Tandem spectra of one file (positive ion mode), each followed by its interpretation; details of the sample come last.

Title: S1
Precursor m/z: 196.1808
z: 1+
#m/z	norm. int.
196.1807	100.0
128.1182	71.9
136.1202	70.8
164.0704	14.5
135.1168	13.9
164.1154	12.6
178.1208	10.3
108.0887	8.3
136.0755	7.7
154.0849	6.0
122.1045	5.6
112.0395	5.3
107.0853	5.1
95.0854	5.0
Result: Losses from the precursor: C5H8 to 128.1182. Small ions: 135.1168 C10H15+, 128.1182 C6H14N3+, 107.0853 C8H11+, 95.0854 C7H11+. RT 6.3 min.

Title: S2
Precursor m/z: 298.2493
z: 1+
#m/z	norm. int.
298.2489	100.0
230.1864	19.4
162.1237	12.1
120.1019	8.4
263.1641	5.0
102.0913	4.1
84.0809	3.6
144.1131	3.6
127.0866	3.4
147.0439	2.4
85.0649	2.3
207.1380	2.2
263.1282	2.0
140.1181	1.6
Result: Ranked ion formulas (unconfirmed): C16H32N3O2+ (score 0.21, explains 73%). Losses from the precursor: C5H8 to 230.1864. Small ions: 162.1237 C6H16N3O2+, 144.1131 C6H14N3O+, 140.1181 C7H14N3+, 127.0866 C6H11N2O+, 120.1019 C5H14NO2+, 102.0913 C5H12NO+, 85.0649 C5H9O+, 84.0809 C5H10N+. Possible markers: 84.0809 (lysine or pipecolate immonium). RT 6.4 min.

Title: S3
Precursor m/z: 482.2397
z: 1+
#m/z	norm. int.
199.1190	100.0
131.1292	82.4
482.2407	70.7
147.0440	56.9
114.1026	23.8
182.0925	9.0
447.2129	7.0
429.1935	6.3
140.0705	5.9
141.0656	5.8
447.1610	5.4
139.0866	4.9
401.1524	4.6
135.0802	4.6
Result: Ion formula C24H36NO9+; adduct and structure open. This scan alone may not settle the call. RT 6.4 min.

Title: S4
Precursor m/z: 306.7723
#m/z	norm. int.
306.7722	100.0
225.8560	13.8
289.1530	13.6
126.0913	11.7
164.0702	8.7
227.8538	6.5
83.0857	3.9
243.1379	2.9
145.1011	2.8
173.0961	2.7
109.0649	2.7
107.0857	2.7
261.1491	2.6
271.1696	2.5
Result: Small ions: 83.0857 C6H11+. RT 6.3 min.

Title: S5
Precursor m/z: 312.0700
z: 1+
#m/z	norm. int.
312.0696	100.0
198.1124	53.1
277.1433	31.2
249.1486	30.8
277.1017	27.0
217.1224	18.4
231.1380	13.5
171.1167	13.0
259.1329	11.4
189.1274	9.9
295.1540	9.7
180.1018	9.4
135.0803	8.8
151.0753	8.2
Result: Tentative composition C17H12ClFN3+. RT 6.3 min.

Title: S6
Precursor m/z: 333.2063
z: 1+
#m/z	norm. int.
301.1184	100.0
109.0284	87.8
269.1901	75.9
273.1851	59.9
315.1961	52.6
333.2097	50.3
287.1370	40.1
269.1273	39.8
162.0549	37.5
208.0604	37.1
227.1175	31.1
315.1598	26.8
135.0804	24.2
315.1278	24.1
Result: Losses from the precursor: H2O to 315.1961, C2H4O2 to 273.1851, CH2O2 + H2O to 269.1901. Small ions: 135.0804 C9H11O+, 109.0284 C6H5O2+. RT 6.4 min.

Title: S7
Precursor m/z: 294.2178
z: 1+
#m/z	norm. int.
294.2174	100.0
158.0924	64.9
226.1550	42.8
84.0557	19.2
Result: Ranked ion formulas (unconfirmed): C16H28N3O2+ (score 0.82, explains 80%). Assuming C16H28N3O2+: fragment formulas: 226.1550 C11H20N3O2+, 158.0924 C6H12N3O2+, 84.0557 C3H6N3+. Losses from the precursor: C5H8 to 226.1550. RT 6.4 min.

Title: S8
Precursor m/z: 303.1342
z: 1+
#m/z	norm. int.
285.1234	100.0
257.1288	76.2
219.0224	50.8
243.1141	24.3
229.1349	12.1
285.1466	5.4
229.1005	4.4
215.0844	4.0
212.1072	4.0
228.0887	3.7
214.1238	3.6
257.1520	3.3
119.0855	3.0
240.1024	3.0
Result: Ion C16H19N2O4+, likely [M+H]+ of C16H18N2O4; structure open. Estimated probability 0.89. RT 6.0 min.
Ranked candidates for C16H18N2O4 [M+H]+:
- 0.14 C=CC1=C(C)C(=O)NC1=CC1=C(C)C(CCC(=O)O)C(=O)N1
- 0.08 C=CC1=C(C)C(=CC2=C(C)C(CCC(=O)O)C(=O)N2)NC1=O
- 0.78 other
Assigned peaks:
- 212.1072 C14H14NO+
- 257.1288 C15H17N2O2+
- 285.1234 C16H17N2O3+

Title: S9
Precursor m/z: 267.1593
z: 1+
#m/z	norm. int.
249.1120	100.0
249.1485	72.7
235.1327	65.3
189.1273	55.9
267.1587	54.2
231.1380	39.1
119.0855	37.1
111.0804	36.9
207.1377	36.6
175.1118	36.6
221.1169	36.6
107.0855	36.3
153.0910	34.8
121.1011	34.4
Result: Ion C15H23O4+, likely [M+H]+ of C15H22O4; structure open. Estimated probability 0.72. RT 6.0 min.
Ranked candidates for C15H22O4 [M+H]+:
- 0.07 CC1=COC2OC3(C)CCC4C(C)CCC1C24OO3
- 0.05 7-O-methylnigrosporolide, COC1C=CCCCC(C)OC(=O)C=CC(O)C=C1
- 0.88 other
Assigned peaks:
- 107.0855 C8H11+
- 111.0804 C7H11O+
- 119.0855 C9H11+
- 153.0910 C9H13O2+
- 175.1118 C12H15O+
- 189.1273 C13H17O+
- 207.1377 C13H19O2+
- 221.1169 C13H17O3+
- 231.1380 C15H19O2+
- 235.1327 C14H19O3+
- 249.1485 C15H21O3+
- 267.1587 C15H23O4+ precursor

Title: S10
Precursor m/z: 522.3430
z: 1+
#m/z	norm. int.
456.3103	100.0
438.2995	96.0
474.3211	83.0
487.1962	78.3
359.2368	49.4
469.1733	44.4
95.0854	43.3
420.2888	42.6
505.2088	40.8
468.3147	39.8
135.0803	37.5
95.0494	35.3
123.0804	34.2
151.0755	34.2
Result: Ion C29H48NO7+, likely [M+H]+ of C29H47NO7; structure open. Estimated probability 0.80. RT 6.4 min.
Assigned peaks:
- 95.0494 C6H7O+
- 95.0854 C7H11+
- 123.0804 C8H11O+
- 135.0803 C9H11O+
- 151.0755 C9H11O2+
- 359.2368 C26H31O+
- 420.2888 C28H38NO2+
- 438.2995 C28H40NO3+
- 456.3103 C28H42NO4+
- 474.3211 C28H44NO5+

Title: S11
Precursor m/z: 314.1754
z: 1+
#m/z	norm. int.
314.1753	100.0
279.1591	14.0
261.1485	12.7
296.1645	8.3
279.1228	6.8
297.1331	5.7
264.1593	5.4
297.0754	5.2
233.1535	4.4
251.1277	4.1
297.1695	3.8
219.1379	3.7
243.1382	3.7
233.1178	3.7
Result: Tentative composition C19H24NO3+. This scan alone may not settle the call. Estimated probability 0.80. RT 6.1 min.
Assigned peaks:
- 219.1379 C14H19O2+
- 233.1178 C14H17O3+
- 233.1535 C15H21O2+
- 243.1382 C16H19O2+
- 261.1485 C16H21O3+
- 264.1593 C15H22NO3+
- 296.1645 C19H22NO2+
- 314.1753 C19H24NO3+ precursor

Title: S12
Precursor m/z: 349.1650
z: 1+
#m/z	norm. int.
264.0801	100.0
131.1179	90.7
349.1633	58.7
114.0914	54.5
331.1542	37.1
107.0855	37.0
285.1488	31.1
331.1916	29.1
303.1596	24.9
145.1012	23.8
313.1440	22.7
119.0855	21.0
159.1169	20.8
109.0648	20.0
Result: Ion C19H25O6+, likely [M+H]+ of C19H24O6; structure open. Estimated probability 0.78. RT 6.1 min.
Assigned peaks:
- 107.0855 C8H11+
- 109.0648 C7H9O+
- 119.0855 C9H11+
- 145.1012 C11H13+
- 159.1169 C12H15+
- 285.1488 C18H21O3+
- 303.1596 C18H23O4+
- 313.1440 C19H21O4+
- 331.1542 C19H23O5+
- 349.1633 C19H25O6+ precursor

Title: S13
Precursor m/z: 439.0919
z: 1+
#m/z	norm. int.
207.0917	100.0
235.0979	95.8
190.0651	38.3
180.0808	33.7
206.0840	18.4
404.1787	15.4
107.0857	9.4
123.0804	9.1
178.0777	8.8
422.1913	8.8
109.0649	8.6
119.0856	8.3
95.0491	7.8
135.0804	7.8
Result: Ranked ion formulas (unconfirmed): C17H19N4O8S+ (score 0.61, explains 88%). If right, neutral C17H18N4O8S, [M+H]+. Assuming C17H19N4O8S+: fragments: 235.0979 C14H11N4+, 135.0804 C9H11O+, 123.0804 C8H11O+, 119.0856 C9H11+, 109.0649 C7H9O+, 107.0857 C8H11+, 95.0491 C6H7O+. RT 6.0 min.

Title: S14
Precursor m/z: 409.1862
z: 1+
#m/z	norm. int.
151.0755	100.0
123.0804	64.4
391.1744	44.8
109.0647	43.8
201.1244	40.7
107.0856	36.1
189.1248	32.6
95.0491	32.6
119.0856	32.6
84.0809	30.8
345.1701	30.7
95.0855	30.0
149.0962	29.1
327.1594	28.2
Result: Losses from the precursor: H2O to 391.1744, CH2O2 + H2O to 345.1701. Small ions: 151.0755 C9H11O2+, 149.0962 C10H13O+, 123.0804 C8H11O+, 119.0856 C9H11+, 109.0647 C7H9O+, 107.0856 C8H11+, 95.0855 C7H11+, 95.0491 C6H7O+, 84.0809 C5H10N+. Possible markers: 84.0809 (lysine or pipecolate immonium). RT 6.1 min.

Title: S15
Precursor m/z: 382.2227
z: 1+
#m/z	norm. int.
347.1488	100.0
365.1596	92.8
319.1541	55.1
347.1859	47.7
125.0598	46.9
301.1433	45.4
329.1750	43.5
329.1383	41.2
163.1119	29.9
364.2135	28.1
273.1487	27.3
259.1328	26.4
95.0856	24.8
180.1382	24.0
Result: Ion formula C20H32NO6+; adduct and structure open. Estimated probability 0.96. RT 6.1 min.
Assigned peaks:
- 95.0856 C7H11+
- 125.0598 C7H9O2+
- 163.1119 C11H15O+
- 180.1382 C11H18NO+
- 273.1487 C17H21O3+
- 301.1433 C18H21O4+
- 319.1541 C18H23O5+
- 329.1750 C20H25O4+
- 347.1859 C20H27O5+

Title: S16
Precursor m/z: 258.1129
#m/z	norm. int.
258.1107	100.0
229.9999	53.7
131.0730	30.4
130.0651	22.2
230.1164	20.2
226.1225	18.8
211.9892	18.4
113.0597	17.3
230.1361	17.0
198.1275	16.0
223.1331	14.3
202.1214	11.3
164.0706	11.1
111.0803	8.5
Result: Small ions: 130.0651 C9H8N+, 113.0597 C6H9O2+, 111.0803 C7H11O+. Possible markers: 130.0651 (indole methylene). RT 6.4 min.

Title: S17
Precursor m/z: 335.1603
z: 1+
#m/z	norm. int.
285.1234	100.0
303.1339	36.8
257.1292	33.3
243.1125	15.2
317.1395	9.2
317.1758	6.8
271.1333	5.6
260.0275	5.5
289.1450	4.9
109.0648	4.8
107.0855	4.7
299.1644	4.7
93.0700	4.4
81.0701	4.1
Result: Ion C17H23N2O5+, likely [M+H]+ of C17H22N2O5; structure open. Estimated probability 0.84. RT 6.0 min.
Assigned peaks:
- 81.0701 C6H9+
- 93.0700 C7H9+
- 107.0855 C8H11+
- 109.0648 C7H9O+
- 243.1125 C14H15N2O2+
- 257.1292 C15H17N2O2+
- 285.1234 C16H17N2O3+
- 303.1339 C16H19N2O4+

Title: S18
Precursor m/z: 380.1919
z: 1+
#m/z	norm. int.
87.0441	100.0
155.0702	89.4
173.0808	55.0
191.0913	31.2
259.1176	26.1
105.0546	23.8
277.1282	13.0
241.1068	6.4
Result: [M+NH4]+ of C16H26O9, probably CC(O)CC(=O)OC(C)CC(=O)OC(C)CC(=O)OC(C)CC(=O)O. Likely class: Carboxylic acids and derivatives. Estimated probability 0.71. RT 6.2 min.
Ranked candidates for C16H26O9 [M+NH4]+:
- 0.71 CC(O)CC(=O)OC(C)CC(=O)OC(C)CC(=O)OC(C)CC(=O)O
- 0.29 other
Assigned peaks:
- 87.0441 C4H7O2+
- 105.0546 C4H9O3+
- 155.0702 C8H11O3+
- 173.0808 C8H13O4+
- 191.0913 C8H15O5+
- 259.1176 C12H19O6+
- 277.1282 C12H21O7+

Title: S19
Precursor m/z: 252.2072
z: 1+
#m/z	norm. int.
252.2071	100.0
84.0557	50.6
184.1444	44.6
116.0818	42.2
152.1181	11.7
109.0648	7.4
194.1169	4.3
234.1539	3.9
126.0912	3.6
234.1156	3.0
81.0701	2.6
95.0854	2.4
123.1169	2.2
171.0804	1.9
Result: Ranked ion formulas (unconfirmed): C14H26N3O+ (score 0.50, explains 75%). If right, neutral C14H25N3O, [M+H]+. Assuming C14H26N3O+: main product ions: 184.1444 C9H18N3O+, 152.1181 C8H14N3+, 126.0912 C7H12NO+, 123.1169 C9H15+, 116.0818 C4H10N3O+, 109.0648 C7H9O+, 95.0854 C7H11+, 84.0557 C3H6N3+, 81.0701 C6H9+. Losses from the precursor: C5H8 to 184.1444. RT 6.5 min.

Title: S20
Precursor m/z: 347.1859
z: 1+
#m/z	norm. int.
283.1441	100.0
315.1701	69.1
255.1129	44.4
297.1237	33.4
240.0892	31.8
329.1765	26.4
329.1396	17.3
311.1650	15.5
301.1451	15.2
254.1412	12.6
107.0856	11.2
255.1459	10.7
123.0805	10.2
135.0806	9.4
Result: Losses from the precursor: 2 H2O to 311.1650. Small ions: 135.0806 C9H11O+, 123.0805 C8H11O+, 107.0856 C8H11+. RT 6.1 min.

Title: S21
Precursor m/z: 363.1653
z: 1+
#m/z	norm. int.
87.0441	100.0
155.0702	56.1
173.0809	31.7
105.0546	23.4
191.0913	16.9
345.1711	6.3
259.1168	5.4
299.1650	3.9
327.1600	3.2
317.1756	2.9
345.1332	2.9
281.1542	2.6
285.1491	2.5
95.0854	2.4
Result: [M+H]+ of C16H26O9; best candidate, uncertain: CC(O)CC(=O)OC(C)CC(=O)OC(C)CC(=O)OC(C)CC(=O)O. Likely class: Carboxylic acids and derivatives. Estimated probability 0.50. RT 6.2 min.
Ranked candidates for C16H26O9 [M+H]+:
- 0.50 CC(O)CC(=O)OC(C)CC(=O)OC(C)CC(=O)OC(C)CC(=O)O
- 0.50 other
Assigned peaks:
- 87.0441 C4H7O2+
- 105.0546 C4H9O3+
- 155.0702 C8H11O3+
- 173.0809 C8H13O4+
- 191.0913 C8H15O5+
- 259.1168 C12H19O6+

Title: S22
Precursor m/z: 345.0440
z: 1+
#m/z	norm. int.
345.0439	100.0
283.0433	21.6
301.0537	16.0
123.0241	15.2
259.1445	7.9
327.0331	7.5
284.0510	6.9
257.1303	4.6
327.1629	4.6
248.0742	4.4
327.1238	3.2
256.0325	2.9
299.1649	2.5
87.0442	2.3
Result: Tentative composition C17H11ClFN2O3+. This scan alone may not settle the call. Estimated probability 0.72. RT 6.3 min.
Assigned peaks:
- 123.0241 C7H4FO+
- 248.0742 C16H9FN2+•
- 256.0325 C15H8ClFN+
- 283.0433 C16H9ClFN2+
- 284.0510 C16H10ClFN2+•
- 301.0537 C16H11ClFN2O+
- 327.0331 C17H9ClFN2O2+
- 345.0439 C17H11ClFN2O3+ precursor

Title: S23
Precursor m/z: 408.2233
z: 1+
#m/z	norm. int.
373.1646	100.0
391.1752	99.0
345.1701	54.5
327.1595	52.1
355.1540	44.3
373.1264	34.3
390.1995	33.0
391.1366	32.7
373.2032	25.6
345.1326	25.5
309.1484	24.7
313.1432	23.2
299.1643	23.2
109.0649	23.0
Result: Ion formula C18H34NO9+; adduct and structure open. This scan alone may not settle the call. Some main peaks are unassigned, so the spectrum may be mixed. RT 6.2 min.

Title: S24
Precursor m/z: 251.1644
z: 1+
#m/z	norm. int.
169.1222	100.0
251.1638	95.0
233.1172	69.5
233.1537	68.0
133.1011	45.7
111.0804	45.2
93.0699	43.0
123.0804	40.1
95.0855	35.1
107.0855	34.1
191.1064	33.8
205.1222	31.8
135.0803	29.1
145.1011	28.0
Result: Ion C15H23O3+, likely [M+H]+ of C15H22O3; structure open. Estimated probability 0.83. RT 6.4 min.
Assigned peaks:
- 93.0699 C7H9+
- 95.0855 C7H11+
- 107.0855 C8H11+
- 111.0804 C7H11O+
- 123.0804 C8H11O+
- 135.0803 C9H11O+
- 145.1011 C11H13+
- 169.1222 C10H17O2+
- 191.1064 C12H15O2+
- 205.1222 C13H17O2+
- 233.1537 C15H21O2+
- 251.1638 C15H23O3+ precursor

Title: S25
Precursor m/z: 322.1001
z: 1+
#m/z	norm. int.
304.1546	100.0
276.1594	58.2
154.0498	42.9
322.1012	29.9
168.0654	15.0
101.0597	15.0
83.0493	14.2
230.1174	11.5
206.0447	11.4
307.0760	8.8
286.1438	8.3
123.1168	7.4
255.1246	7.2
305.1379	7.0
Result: Small ions: 168.0654 C8H10NO3+, 154.0498 C7H8NO3+, 101.0597 C5H9O2+, 83.0493 C5H7O+. RT 6.2 min.

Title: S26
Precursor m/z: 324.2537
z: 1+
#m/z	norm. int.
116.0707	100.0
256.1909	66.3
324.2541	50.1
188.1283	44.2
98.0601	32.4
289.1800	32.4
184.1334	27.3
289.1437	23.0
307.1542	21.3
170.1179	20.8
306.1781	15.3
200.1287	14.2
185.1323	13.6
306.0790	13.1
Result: Tentative composition C19H34NO3+. Estimated probability 0.82. RT 6.4 min.
Assigned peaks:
- 98.0601 C5H8NO+
- 116.0707 C5H10NO2+
- 170.1179 C9H16NO2+
- 184.1334 C10H18NO2+
- 188.1283 C9H18NO3+
- 200.1287 C10H18NO3+
- 256.1909 C14H26NO3+
- 324.2541 C19H34NO3+ precursor

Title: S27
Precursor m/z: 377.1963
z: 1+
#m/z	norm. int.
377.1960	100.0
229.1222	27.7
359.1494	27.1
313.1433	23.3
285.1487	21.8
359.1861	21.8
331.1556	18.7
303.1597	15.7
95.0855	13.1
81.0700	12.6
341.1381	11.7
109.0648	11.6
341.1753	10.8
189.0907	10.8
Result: Ion C21H29O6+, likely [M+H]+ of C21H28O6; structure open. Estimated probability 0.85. RT 6.4 min.
Assigned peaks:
- 81.0700 C6H9+
- 95.0855 C7H11+
- 109.0648 C7H9O+
- 189.0907 C12H13O2+
- 229.1222 C15H17O2+
- 285.1487 C18H21O3+
- 303.1597 C18H23O4+
- 313.1433 C19H21O4+
- 341.1753 C21H25O4+
- 359.1861 C21H27O5+
- 377.1960 C21H29O6+ precursor

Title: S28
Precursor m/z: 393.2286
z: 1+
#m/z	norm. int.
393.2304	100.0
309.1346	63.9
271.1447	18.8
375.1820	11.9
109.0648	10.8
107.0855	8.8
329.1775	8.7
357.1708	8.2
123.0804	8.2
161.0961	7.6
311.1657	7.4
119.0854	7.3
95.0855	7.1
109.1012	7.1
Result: Ranked ion formulas (unconfirmed): C23H29N4O2+ (score 0.53, explains 86%). If right, neutral C23H28N4O2, [M+H]+. Assuming C23H29N4O2+: fragment formulas: 309.1346 C17H17N4O2+, 271.1447 C16H19N2O2+, 161.0961 C11H13O+, 123.0804 C8H11O+, 119.0854 C9H11+, 109.1012 C8H13+, 109.0648 C7H9O+, 107.0855 C8H11+, 95.0855 C7H11+. RT 6.5 min.

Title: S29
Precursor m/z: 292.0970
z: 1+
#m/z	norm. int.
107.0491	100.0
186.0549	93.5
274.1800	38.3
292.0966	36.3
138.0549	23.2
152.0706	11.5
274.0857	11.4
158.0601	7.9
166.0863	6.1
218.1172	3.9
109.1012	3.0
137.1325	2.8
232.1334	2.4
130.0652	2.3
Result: Ion C18H14NO3+, likely [M+H]+ of C18H13NO3; structure open. Estimated probability 0.76. RT 6.3 min.
Assigned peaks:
- 107.0491 C7H7O+
- 138.0549 C7H8NO2+
- 158.0601 C10H8NO+
- 186.0549 C11H8NO2+
- 274.0857 C18H12NO2+
- 292.0966 C18H14NO3+ precursor

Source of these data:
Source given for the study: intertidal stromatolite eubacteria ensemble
Mass spectrometer: Q Exactive
Site: S8
Setting: stromatolite barrage pool
Method: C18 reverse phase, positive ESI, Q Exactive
Material: pool water (dissolved organic matter)
Data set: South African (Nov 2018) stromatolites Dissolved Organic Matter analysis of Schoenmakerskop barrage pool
